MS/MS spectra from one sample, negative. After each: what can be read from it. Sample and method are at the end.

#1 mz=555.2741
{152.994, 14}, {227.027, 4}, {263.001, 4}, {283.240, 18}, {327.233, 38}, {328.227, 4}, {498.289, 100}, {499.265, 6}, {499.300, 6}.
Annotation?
Ion formula probably C28H44O9P-. Eluted at 172 s.

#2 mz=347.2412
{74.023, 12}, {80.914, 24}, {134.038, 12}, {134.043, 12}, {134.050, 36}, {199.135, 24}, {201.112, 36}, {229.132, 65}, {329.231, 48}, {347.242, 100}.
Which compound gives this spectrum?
Mass differences fit H2O to 329.231. Low-mass fragments fit 74.023 C2H4NO2-. Possible markers: 74.023 (glycinate). Eluted at 172 s.

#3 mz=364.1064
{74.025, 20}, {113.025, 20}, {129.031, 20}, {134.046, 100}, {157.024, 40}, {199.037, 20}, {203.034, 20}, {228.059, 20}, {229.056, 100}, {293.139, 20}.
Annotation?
Low-mass fragments fit 113.025 C5H5O3-, 74.025 C2H4NO2-. Possible markers: 113.025 (hexuronic acid or hexose fragment), 74.025 (glycinate). The spectrum may be mixed. Eluted at 173 s.

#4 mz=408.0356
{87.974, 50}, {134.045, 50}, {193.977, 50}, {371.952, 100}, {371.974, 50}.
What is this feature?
Reads as inorganic or metal-containing ion. Confidence 0.65. Eluted at 174 s.

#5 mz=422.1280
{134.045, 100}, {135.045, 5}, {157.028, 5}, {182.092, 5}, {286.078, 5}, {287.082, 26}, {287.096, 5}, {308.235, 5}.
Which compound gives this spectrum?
Unassigned. Eluted at 174 s.

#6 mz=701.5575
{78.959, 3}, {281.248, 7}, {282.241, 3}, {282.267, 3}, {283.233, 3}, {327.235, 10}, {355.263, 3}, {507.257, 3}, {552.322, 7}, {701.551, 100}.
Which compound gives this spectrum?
Ion formula probably C39H78N2O6P-. Eluted at 174 s.

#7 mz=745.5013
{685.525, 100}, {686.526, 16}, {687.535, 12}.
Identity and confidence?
Ion formula probably C40H74O10P-. This spectrum alone may not be enough to confirm it. Eluted at 175 s.

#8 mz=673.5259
{78.960, 41} (O3P-), {168.042, 41} (C4H11NO4P-), {253.218, 33} (C16H29O2-), {281.246, 100} (C18H33O2-), {282.250, 16}, {343.091, 16}, {344.104, 25}, {478.292, 16}, {478.314, 25}, {479.150, 16}.
Which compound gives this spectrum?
A weak lead: SM 32:1;O2, C37H75N2O6P, [M-H]-. This scan alone may not settle the call. Confidence 0.59. Eluted at 176 s.

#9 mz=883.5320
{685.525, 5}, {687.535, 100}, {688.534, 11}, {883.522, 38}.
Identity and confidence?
Likely formula C47H81O13P ([M-H]-, ion C47H80O13P-). This scan alone may not settle the call. Confidence 0.71. Eluted at 176 s.

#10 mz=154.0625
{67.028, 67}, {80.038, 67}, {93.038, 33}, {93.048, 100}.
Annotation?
Ion formula probably C6H8N3O2-. This scan alone may not settle the call. Some main peaks are unassigned, so the spectrum may be mixed. Eluted at 179 s.

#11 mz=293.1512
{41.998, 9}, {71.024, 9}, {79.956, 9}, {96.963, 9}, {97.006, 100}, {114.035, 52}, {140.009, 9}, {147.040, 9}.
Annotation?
Low-mass fragments fit 71.024 C2H3N2O-. Ranked ion formulas (unconfirmed): C12H25N2O4S- 0.21. Eluted at 179 s.

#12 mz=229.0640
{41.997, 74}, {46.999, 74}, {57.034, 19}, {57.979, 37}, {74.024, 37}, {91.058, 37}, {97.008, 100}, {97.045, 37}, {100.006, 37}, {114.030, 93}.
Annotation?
The ion at 114.030 would be the monomer if this is a proton-bound dimer. Low-mass fragments fit 74.024 C2H4NO2-, 57.034 C3H5O-. Possible markers: 74.024 (glycinate). The spectrum may be mixed. Eluted at 179 s.

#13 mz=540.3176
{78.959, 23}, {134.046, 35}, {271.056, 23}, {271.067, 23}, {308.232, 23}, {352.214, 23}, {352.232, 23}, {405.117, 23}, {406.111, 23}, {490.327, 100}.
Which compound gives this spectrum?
Ranked ion formulas (unconfirmed): C25H52NO7P2- 0.15. Eluted at 180 s.

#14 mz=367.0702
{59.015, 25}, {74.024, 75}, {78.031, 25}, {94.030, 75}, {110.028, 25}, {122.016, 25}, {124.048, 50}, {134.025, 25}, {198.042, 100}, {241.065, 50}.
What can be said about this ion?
Low-mass fragments fit 74.024 C2H4NO2-, 59.015 C2H3O2-. Possible markers: 74.024 (glycinate). Ranked ion formulas (unconfirmed): C15H16N2O7P- 0.35. Eluted at 182 s.

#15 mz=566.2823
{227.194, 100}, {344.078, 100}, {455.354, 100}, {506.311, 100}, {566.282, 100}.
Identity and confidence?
Ion formula probably C24H51Cl2NO7P-. This ion alone may not settle the call. The spectrum may be mixed. Eluted at 182 s.

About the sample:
Sample origin: Homo sapiens
Mass spectrometer: ABI Sciex 6600 TripleTOF
Genotype: circLARP2 knockout
Material: Cultured cells
Strain: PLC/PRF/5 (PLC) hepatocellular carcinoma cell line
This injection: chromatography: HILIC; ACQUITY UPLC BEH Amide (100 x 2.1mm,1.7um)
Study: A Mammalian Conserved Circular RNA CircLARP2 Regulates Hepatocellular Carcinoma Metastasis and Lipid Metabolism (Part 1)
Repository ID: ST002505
